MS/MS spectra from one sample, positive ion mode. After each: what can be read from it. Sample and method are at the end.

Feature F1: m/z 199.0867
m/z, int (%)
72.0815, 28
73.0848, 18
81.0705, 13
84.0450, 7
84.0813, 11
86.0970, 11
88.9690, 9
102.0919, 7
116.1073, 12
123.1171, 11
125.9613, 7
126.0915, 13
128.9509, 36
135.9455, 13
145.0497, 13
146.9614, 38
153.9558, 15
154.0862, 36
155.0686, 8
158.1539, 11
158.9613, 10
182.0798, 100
Ion formula C12H11N2O+; adduct and structure open. This scan alone may not settle the call. Much of the strong signal is not assigned to this ion. RT 7.9 min.

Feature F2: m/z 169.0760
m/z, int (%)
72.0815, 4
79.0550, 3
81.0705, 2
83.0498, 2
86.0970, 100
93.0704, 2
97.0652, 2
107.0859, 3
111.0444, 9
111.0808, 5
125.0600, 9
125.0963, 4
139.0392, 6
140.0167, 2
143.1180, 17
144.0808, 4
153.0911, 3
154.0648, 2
Ion formula probably C11H9N2+. Possibly formed in the source. Much of the strong signal is not assigned to this ion. RT 8.0 min.

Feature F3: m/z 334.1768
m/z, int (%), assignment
70.0659, 100, C4H8N+
71.0691, 15, 
72.0815, 20, C4H10N+
81.0705, 13, C6H9+
84.0815, 21, C5H10N+
86.0970, 33, C5H12N+
116.0710, 14, C5H10NO2+
120.0812, 19, C8H10N+
121.0846, 12, 
123.1170, 11, C9H15+
127.0727, 14, 
127.0867, 17, C6H11N2O+
128.0903, 10, 
136.0758, 50, C8H10NO+ loss of C9H14N2O3
139.0726, 19, 
141.1027, 10, C7H13N2O+ loss of C10H11NO3
152.1071, 12, C9H14NO+ loss of C8H10N2O3
169.0974, 11, C8H13N2O2+ loss of C9H11NO2
202.1067, 12, 
236.0917, 19, C12H14NO4+ loss of C5H10N2
264.1421, 16, 
271.1436, 10, 
Ion C17H24N3O4+, likely [M+H]+ of C17H23N3O4; structure open. This scan alone may not settle the call. RT 7.9 min.

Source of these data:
Organism listed for the study: Streptomyces
MS platform: Q Exactive
Extract: methanol
Dataset: Comparative genomics metabolomics analysis of Streptomyces species
